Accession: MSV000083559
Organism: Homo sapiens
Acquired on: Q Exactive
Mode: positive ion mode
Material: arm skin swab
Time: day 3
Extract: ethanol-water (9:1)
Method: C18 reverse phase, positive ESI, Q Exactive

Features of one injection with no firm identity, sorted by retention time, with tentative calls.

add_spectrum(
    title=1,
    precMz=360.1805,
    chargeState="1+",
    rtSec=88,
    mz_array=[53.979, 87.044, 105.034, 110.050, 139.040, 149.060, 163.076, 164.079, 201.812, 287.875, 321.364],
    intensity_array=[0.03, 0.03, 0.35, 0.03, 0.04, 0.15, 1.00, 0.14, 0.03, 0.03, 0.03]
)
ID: Tentatively Di(propylene glycol) dibenzoate, CC(COCC(C)OC(=O)c1ccccc1)OC(=O)c1ccccc1 (C20H22O5, [M+NH4]+). Class: Benzene and substituted derivatives. Confidence 0.62.
Annotated peaks: 105.034 C7H5O+; 149.060 C9H9O2+; 163.076 C10H11O2+
Candidates for C20H22O5 [M+NH4]+, with the chance of each: Di(propylene glycol) dibenzoate, CC(COCC(C)OC(=O)c1ccccc1)OC(=O)c1ccccc1, p=0.62; 2-(2-benzoyloxypropoxy)propyl benzoate, CC(COC(=O)c1ccccc1)OCC(C)OC(=O)c1ccccc1, p=0.14; 2-(1-benzoyloxypropan-2-yloxy)propyl benzoate, CC(COC(=O)c1ccccc1)OC(C)COC(=O)c1ccccc1, p=0.06; 3-(3-benzoyloxypropoxy)propyl benzoate, O=C(OCCCOCCCOC(=O)c1ccccc1)c1ccccc1, p=0.04; none of these, p=0.14

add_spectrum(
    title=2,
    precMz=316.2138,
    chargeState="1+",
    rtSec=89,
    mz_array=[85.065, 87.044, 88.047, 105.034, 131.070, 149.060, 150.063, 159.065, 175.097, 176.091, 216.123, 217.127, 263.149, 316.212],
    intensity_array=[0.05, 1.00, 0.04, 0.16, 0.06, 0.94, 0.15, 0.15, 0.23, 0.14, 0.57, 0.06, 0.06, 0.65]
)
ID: Likely formula C16H29NO5 ([M+H]+, ion C16H30NO5+). This scan alone may not settle the call. Confidence 0.81.
Annotated peaks: 85.065 C5H9O+; 87.044 C4H7O2+; 105.034 C7H5O+; 131.070 C6H11O3+; 149.060 C9H9O2+; 159.065 C7H11O4+; 175.097 C8H15O4+; 176.091 C7H14NO4+; 216.123 C10H18NO4+; 316.212 C16H30NO5+ (precursor)
Candidates for C16H29NO5 [M+H]+, with the chance of each: COC(=O)CCC(=O)OCCN1C(C)(C)CC(O)CC1(C)C, p=0.40; C=C(CC(=O)OC)OOCCN1C(C)(C)CC(O)CC1(C)C, p=0.05; COC(=O)CCC(=O)OCCN1C(C)(C)CCC(O)C1(C)C, p=0.03; none of these, p=0.52

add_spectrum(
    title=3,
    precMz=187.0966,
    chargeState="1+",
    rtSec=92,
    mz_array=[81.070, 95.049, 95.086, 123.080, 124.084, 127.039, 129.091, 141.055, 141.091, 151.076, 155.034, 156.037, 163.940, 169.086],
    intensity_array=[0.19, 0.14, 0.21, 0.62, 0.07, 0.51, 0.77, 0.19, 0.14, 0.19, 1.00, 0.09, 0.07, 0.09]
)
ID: Likely formula C9H14O4 ([M+H]+, ion C9H15O4+). Confidence 0.84.
Annotated peaks: 81.070 C6H9+; 95.049 C6H7O+ loss of C3H8O3; 95.086 C7H11+ loss of C2H4O4; 123.080 C8H11O+ loss of CH2O2 + H2O; 127.039 C6H7O3+ loss of C3H8O; 129.091 C7H13O2+ loss of C2H2O2; 141.055 C7H9O3+ loss of C2H6O; 141.091 C8H13O2+ loss of CH2O2; 151.076 C9H11O2+ loss of 2 H2O; 169.086 C9H13O3+ loss of H2O

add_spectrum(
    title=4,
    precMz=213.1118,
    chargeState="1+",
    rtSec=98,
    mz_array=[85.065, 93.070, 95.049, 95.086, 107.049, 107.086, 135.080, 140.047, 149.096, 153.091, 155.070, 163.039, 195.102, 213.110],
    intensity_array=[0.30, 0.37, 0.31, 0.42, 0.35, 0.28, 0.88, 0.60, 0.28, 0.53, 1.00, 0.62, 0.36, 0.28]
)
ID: Likely formula C11H16O4 ([M+H]+, ion C11H17O4+). This scan alone may not settle the call. Confidence 0.71.
Annotated peaks: 85.065 C5H9O+; 93.070 C7H9+; 95.049 C6H7O+; 95.086 C7H11+; 107.049 C7H7O+; 107.086 C8H11+; 135.080 C9H11O+ loss of C2H6O3; 140.047 C7H8O3+•; 149.096 C10H13O+ loss of CH2O2 + H2O; 153.091 C9H13O2+ loss of C2H4O2; 155.070 C8H11O3+ loss of C3H6O; 195.102 C11H15O3+ loss of H2O; 213.110 C11H17O4+ (precursor)

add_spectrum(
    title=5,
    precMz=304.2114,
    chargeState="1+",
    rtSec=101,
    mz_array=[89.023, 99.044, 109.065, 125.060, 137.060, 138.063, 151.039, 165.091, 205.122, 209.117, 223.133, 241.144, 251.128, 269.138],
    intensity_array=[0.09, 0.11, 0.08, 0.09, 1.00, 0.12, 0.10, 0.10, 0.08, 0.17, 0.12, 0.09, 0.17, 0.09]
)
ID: Tentative composition C15H30NO5+. Another ion of the same compound would help confirm this. Confidence 0.64.
Annotated peaks: 89.023 C3H5O3+; 99.044 C5H7O2+; 109.065 C7H9O+; 125.060 C7H9O2+; 137.060 C8H9O2+; 151.039 C8H7O3+; 165.091 C10H13O2+; 205.122 C13H17O2+ loss of C2H13NO3; 209.117 C12H17O3+ loss of C3H13NO2; 223.133 C13H19O3+ loss of C2H11NO2; 241.144 C13H21O4+ loss of C2H9NO

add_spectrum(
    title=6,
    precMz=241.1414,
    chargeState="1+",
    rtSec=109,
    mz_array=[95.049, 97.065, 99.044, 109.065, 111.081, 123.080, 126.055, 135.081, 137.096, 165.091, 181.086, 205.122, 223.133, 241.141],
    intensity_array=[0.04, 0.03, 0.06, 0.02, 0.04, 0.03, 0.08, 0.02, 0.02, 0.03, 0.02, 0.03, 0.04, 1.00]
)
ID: Likely formula C11H22O4 ([M+Na]+, ion C11H22NaO4+). Another ion of the same compound would help confirm this. Confidence 0.71.
Annotated peaks: 95.049 C6H7O+; 97.065 C6H9O+; 99.044 C5H7O2+; 109.065 C7H9O+; 111.081 C7H11O+; 123.080 C8H11O+; 135.081 C9H11O+; 137.096 C9H13O+; 241.141 C11H22NaO4+ (precursor)

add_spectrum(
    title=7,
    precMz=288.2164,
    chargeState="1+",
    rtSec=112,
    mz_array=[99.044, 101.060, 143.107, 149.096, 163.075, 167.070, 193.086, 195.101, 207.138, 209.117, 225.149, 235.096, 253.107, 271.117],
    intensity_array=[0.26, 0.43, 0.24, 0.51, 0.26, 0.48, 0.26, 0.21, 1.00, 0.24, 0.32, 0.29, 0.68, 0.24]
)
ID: Likely formula C15H26O4 ([M+NH4]+, ion C15H30NO4+). Confidence 0.81.
Annotated peaks: 99.044 C5H7O2+; 101.060 C5H9O2+; 143.107 C8H15O2+; 149.096 C10H13O+; 207.138 C13H19O2+ loss of C2H11NO2; 225.149 C13H21O3+ loss of C2H9NO

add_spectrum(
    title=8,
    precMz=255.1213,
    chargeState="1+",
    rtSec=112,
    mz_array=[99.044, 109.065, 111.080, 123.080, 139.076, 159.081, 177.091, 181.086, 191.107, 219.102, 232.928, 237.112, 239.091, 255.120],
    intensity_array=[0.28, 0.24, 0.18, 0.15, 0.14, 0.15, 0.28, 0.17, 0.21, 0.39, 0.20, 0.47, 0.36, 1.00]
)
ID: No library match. Ranked ion formulas (unconfirmed): C13H19O5+ 0.85. If right, neutral C13H18O5, [M+H]+. Assuming C13H19O5+: fragment formulas: 239.091 C12H15O5+, 237.112 C13H17O4+, 219.102 C13H15O3+, 191.107 C12H15O2+, 181.086 C10H13O3+, 177.091 C11H13O2+, 159.081 C11H11O+, 139.076 C8H11O2+, 123.080 C8H11O+, 111.080 C7H11O+, 109.065 C7H9O+, 99.044 C5H7O2+. Losses from the precursor: H2O to 237.112, CH2O2 + H2O to 191.107.

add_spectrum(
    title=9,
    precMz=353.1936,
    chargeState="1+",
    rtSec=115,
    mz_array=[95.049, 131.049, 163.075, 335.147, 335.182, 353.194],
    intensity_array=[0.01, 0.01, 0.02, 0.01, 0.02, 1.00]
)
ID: Tentative composition C17H30NaO6+. Confidence 0.89.
Annotated peaks: 95.049 C6H7O+; 131.049 C9H7O+; 163.075 C10H11O2+; 335.182 C17H28NaO5+ loss of H2O; 353.194 C17H30NaO6+ (precursor)

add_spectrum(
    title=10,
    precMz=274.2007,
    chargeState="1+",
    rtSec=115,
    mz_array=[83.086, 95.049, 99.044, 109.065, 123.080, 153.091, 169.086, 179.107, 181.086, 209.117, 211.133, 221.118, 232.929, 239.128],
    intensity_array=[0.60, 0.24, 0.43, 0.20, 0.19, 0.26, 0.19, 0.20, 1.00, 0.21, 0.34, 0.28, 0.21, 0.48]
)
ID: Tentative composition C14H28NO4+. Confidence 0.81.
Annotated peaks: 83.086 C6H11+; 95.049 C6H7O+; 99.044 C5H7O2+; 109.065 C7H9O+; 123.080 C8H11O+; 179.107 C11H15O2+ loss of C3H13NO2; 211.133 C12H19O3+ loss of C2H9NO

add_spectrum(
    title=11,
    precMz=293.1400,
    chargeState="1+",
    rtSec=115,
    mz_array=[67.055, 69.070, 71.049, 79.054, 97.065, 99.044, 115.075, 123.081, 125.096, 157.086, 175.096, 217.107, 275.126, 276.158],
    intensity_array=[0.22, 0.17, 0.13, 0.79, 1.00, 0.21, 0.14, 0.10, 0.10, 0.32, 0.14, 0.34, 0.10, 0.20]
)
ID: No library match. Ranked ion formulas (unconfirmed): C16H21O5+ 0.61. If right, neutral C16H20O5, [M+H]+. Assuming C16H21O5+: peaks explained: 217.107 C10H17O5+, 175.096 C8H15O4+, 157.086 C8H13O3+, 125.096 C8H13O+, 123.081 C8H11O+, 115.075 C6H11O2+, 99.044 C5H7O2+, 97.065 C6H9O+, 79.054 C6H7+, 71.049 C4H7O+, 69.070 C5H9+, 67.055 C5H7+.

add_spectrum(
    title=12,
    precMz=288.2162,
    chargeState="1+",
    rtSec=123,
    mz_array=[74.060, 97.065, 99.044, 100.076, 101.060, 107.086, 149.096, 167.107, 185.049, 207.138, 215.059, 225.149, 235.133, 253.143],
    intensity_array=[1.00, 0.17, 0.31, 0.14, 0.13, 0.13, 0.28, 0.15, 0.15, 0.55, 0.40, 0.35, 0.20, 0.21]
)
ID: Tentative composition C15H30NO4+. This scan alone may not settle the call. Confidence 0.79.
Annotated peaks: 97.065 C6H9O+; 99.044 C5H7O2+; 101.060 C5H9O2+; 107.086 C8H11+; 149.096 C10H13O+; 207.138 C13H19O2+ loss of C2H11NO2; 225.149 C13H21O3+ loss of C2H9NO

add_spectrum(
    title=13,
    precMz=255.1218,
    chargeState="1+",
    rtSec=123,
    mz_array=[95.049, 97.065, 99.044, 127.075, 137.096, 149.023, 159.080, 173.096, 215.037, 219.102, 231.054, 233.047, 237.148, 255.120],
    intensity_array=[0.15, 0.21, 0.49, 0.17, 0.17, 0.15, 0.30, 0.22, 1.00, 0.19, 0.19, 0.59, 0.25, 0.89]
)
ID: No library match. No confident formula. Losses from the precursor: 2 H2O to 219.102.

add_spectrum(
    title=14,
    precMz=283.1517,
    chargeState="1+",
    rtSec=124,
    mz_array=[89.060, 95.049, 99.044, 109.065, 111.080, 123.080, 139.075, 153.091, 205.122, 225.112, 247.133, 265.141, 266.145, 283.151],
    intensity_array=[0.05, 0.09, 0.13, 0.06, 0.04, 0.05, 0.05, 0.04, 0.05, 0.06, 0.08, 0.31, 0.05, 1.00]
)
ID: Likely formula C13H24O5 ([M+Na]+, ion C13H24NaO5+). This scan alone may not settle the call. Confidence 0.71.
Annotated peaks: 89.060 C4H9O2+; 95.049 C6H7O+; 99.044 C5H7O2+; 109.065 C7H9O+; 111.080 C7H11O+; 123.080 C8H11O+; 139.075 C8H11O2+; 153.091 C9H13O2+; 205.122 C13H17O2+ loss of H7NaO3; 265.141 C13H22NaO4+ loss of H2O; 283.151 C13H24NaO5+ (precursor)

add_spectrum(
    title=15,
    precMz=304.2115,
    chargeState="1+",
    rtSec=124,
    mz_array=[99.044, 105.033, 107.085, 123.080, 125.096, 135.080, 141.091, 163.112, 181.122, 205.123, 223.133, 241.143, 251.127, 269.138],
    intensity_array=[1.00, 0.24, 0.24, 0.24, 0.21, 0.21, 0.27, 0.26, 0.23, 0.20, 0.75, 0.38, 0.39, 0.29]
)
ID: Tentative composition C15H30NO5+. This scan alone may not settle the call. Confidence 0.70.
Annotated peaks: 99.044 C5H7O2+; 105.033 C7H5O+; 107.085 C8H11+; 123.080 C8H11O+; 125.096 C8H13O+; 135.080 C9H11O+; 141.091 C8H13O2+; 163.112 C11H15O+; 205.123 C13H17O2+ loss of C2H13NO3; 223.133 C13H19O3+ loss of C2H11NO2; 241.143 C13H21O4+ loss of C2H9NO

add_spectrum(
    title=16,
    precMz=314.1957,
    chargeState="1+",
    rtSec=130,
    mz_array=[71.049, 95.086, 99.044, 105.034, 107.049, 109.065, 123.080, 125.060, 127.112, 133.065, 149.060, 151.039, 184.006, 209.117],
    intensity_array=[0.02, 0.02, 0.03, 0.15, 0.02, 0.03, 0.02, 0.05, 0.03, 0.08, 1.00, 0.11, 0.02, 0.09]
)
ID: Tentative composition C16H28NO5+. Confidence 0.58.
Annotated peaks: 105.034 C7H5O+; 125.060 C7H9O2+; 133.065 C9H9O+; 149.060 C9H9O2+; 151.039 C8H7O3+; 209.117 C12H17O3+
Candidates for C16H24O5 [M+NH4]+, with the chance of each: 2-[2-(2-propan-2-yloxyethoxy)ethoxy]ethyl benzoate, CC(C)OCCOCCOCCOC(=O)c1ccccc1, p=0.08; 2-[2-(2-propoxyethoxy)ethoxy]ethyl benzoate, CCCOCCOCCOCCOC(=O)c1ccccc1 (in silico), p=0.03; none of these, p=0.89

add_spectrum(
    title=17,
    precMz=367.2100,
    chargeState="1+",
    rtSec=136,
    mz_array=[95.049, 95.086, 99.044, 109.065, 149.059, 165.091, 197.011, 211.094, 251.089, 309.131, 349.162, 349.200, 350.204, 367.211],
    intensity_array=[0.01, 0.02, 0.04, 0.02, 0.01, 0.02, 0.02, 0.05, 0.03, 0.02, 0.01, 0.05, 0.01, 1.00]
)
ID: Likely formula C20H30O6 ([M+H]+, ion C20H31O6+). This scan alone may not settle the call. Confidence 0.72.
Annotated peaks: 95.049 C6H7O+; 95.086 C7H11+; 99.044 C5H7O2+; 109.065 C7H9O+; 149.059 C9H9O2+; 165.091 C10H13O2+; 349.200 C20H29O5+ loss of H2O; 367.211 C20H31O6+ (precursor)

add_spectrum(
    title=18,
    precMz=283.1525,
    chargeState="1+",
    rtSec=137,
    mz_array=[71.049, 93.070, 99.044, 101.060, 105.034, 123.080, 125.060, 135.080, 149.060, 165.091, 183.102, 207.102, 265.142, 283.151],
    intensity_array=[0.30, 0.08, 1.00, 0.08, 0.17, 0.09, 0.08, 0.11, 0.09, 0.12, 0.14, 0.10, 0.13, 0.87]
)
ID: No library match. Ranked ion formulas (unconfirmed): C15H23O5+ 0.80. Assuming C15H23O5+: fragments: 265.142 C15H21O4+, 207.102 C12H15O3+, 183.102 C10H15O3+, 165.091 C10H13O2+, 149.060 C9H9O2+, 135.080 C9H11O+, 125.060 C7H9O2+, 123.080 C8H11O+, 105.034 C7H5O+, 101.060 C5H9O2+, 99.044 C5H7O2+, 93.070 C7H9+, 71.049 C4H7O+. Losses from the precursor: H2O to 265.142.

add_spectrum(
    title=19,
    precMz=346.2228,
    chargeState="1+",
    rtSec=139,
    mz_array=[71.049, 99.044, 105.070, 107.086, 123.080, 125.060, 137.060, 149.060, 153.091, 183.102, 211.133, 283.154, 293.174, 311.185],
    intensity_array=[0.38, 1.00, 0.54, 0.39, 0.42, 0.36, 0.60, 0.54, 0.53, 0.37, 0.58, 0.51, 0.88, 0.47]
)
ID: Likely formula C17H28O6 ([M+NH4]+, ion C17H32NO6+). Confidence 0.83.
Annotated peaks: 71.049 C4H7O+; 99.044 C5H7O2+; 105.070 C8H9+; 107.086 C8H11+; 123.080 C8H11O+; 125.060 C7H9O2+; 137.060 C8H9O2+; 149.060 C9H9O2+; 153.091 C9H13O2+; 183.102 C10H15O3+; 211.133 C12H19O3+; 283.154 C15H23O5+ loss of C2H9NO; 293.174 C17H25O4+ loss of 2 H2O + NH3; 311.185 C17H27O5+ loss of H2O + NH3

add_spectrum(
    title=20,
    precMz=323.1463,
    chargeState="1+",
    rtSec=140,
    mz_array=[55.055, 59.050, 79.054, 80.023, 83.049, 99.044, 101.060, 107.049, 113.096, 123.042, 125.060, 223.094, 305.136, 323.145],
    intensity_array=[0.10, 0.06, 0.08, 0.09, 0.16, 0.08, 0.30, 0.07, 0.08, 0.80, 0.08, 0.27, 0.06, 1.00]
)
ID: Likely formula C15H24O6 ([M+Na]+, ion C15H24NaO6+). Confidence 0.89.
Annotated peaks: 55.055 C4H7+; 59.050 C3H7O+; 79.054 C6H7+; 83.049 C5H7O+; 99.044 C5H7O2+; 101.060 C5H9O2+; 107.049 C7H7O+; 113.096 C7H13O+; 123.042 C5H8NaO2+; 125.060 C7H9O2+; 223.094 C10H16NaO4+; 305.136 C15H22NaO5+ loss of H2O; 323.145 C15H24NaO6+ (precursor)

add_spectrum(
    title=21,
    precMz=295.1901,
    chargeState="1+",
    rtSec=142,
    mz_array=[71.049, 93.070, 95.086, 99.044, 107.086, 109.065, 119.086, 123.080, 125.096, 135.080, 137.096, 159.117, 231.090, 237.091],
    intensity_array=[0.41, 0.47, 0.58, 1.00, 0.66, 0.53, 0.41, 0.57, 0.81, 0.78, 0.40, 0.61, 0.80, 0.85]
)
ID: Likely formula C17H26O4 ([M+H]+, ion C17H27O4+). Confidence 0.81.
Annotated peaks: 71.049 C4H7O+; 93.070 C7H9+; 95.086 C7H11+; 99.044 C5H7O2+; 107.086 C8H11+; 109.065 C7H9O+; 119.086 C9H11+; 123.080 C8H11O+; 125.096 C8H13O+; 135.080 C9H11O+; 137.096 C9H13O+; 159.117 C12H15+

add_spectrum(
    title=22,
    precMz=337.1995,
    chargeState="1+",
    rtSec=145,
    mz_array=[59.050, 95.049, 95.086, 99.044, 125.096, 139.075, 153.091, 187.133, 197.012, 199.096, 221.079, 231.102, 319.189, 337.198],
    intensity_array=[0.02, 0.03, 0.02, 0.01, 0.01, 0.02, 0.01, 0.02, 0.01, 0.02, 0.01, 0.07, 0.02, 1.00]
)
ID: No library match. Ranked ion formulas (unconfirmed): C19H29O5+ 0.61. Assuming C19H29O5+: fragment formulas: 319.189 C19H27O4+, 199.096 C10H15O4+, 187.133 C10H19O3+, 153.091 C9H13O2+, 139.075 C8H11O2+, 125.096 C8H13O+, 99.044 C5H7O2+, 95.086 C7H11+, 95.049 C6H7O+, 59.050 C3H7O+. Losses from the precursor: H2O to 319.189.

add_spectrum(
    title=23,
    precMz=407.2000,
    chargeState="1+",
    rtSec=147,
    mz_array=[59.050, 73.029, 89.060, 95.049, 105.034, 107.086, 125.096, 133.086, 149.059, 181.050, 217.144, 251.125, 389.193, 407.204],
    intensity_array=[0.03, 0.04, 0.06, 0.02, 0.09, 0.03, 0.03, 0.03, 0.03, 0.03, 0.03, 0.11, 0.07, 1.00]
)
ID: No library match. Ranked ion formulas (unconfirmed): C17H31N2O9+ 0.33. Fragments with one fitting formula: 107.086 C8H11+, 89.060 C4H9O2+, 73.029 C3H5O2+, 59.050 C3H7O+. Commonly read as 89.060 (polyethylene glycol unit), though other structures fit.

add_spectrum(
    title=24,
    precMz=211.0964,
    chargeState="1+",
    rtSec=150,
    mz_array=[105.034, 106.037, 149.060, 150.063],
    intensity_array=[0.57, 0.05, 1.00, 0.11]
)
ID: [M+H]+ of C11H14O4; a weak lead is 2-(2-Hydroxyethoxy)ethyl benzoate, O=C(OCCOCCO)c1ccccc1 or something close to it. Class: Benzene and substituted derivatives. Confidence 0.52.
Annotated peaks: 105.034 C7H5O+; 149.060 C9H9O2+ loss of C2H6O2
Candidates for C11H14O4 [M+H]+, with the chance of each: 2-(2-Hydroxyethoxy)ethyl benzoate, O=C(OCCOCCO)c1ccccc1, p=0.22; none of these, p=0.78

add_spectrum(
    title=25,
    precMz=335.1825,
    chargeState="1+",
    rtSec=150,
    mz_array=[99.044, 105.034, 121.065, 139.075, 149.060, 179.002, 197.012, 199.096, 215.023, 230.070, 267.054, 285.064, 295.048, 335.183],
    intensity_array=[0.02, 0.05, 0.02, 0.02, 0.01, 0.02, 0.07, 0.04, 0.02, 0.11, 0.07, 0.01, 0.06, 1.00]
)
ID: Ion formula C17H28NaO5+; adduct and structure open. This scan alone may not settle the call.

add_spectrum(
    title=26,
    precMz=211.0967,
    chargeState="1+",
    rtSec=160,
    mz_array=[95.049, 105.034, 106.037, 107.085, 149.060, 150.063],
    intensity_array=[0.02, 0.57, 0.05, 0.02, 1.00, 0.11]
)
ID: [M+H]+ of C11H14O4; a weak lead is 2-(2-Hydroxyethoxy)ethyl benzoate, O=C(OCCOCCO)c1ccccc1 or something close to it. Confidence 0.52.
Annotated peaks: 105.034 C7H5O+; 149.060 C9H9O2+ loss of C2H6O2
Candidates for C11H14O4 [M+H]+, with the chance of each: 2-(2-Hydroxyethoxy)ethyl benzoate, O=C(OCCOCCO)c1ccccc1, p=0.44; none of these, p=0.56

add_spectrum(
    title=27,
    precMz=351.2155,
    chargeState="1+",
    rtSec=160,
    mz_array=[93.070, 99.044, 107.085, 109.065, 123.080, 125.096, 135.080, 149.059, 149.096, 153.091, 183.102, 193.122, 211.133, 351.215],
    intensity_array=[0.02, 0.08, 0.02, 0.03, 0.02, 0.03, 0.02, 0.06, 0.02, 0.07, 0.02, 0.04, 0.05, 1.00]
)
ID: Likely formula C20H30O5 ([M+H]+, ion C20H31O5+). Confidence 0.73.
Annotated peaks: 93.070 C7H9+; 99.044 C5H7O2+; 107.085 C8H11+; 109.065 C7H9O+; 123.080 C8H11O+; 125.096 C8H13O+; 135.080 C9H11O+; 149.059 C9H9O2+; 149.096 C10H13O+; 153.091 C9H13O2+; 183.102 C10H15O3+; 193.122 C12H17O2+; 211.133 C12H19O3+; 351.215 C20H31O5+ (precursor)

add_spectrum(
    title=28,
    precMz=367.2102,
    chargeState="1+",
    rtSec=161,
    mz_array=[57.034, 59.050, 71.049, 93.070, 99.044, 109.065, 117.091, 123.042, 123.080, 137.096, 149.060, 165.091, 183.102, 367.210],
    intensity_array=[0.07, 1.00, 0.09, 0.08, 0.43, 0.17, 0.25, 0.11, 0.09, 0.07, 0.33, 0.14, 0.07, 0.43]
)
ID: Tentative composition C20H31O6+. This scan alone may not settle the call. Confidence 0.71.
Annotated peaks: 57.034 C3H5O+; 59.050 C3H7O+; 71.049 C4H7O+; 93.070 C7H9+; 99.044 C5H7O2+; 109.065 C7H9O+; 117.091 C6H13O2+; 123.080 C8H11O+; 137.096 C9H13O+; 149.060 C9H9O2+; 165.091 C10H13O2+; 183.102 C10H15O3+; 367.210 C20H31O6+ (precursor)

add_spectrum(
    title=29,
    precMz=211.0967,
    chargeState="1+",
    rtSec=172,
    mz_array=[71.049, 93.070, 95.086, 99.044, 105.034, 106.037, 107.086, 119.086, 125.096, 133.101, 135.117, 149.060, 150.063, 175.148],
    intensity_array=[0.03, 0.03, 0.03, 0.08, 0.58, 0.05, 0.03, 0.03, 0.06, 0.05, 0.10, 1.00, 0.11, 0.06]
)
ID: [M+H]+ of C11H14O4; a weak lead is 2-(2-Hydroxyethoxy)ethyl benzoate, O=C(OCCOCCO)c1ccccc1 or something close to it. Class: Benzene and substituted derivatives. Confidence 0.52.
Annotated peaks: 99.044 C5H7O2+; 105.034 C7H5O+; 125.096 C8H13O+ loss of C3H2O3; 133.101 C10H13+ loss of CH2O4; 149.060 C9H9O2+ loss of C2H6O2
Candidates for C11H14O4 [M+H]+, with the chance of each: 2-(2-Hydroxyethoxy)ethyl benzoate, O=C(OCCOCCO)c1ccccc1, p=0.43; none of these, p=0.57
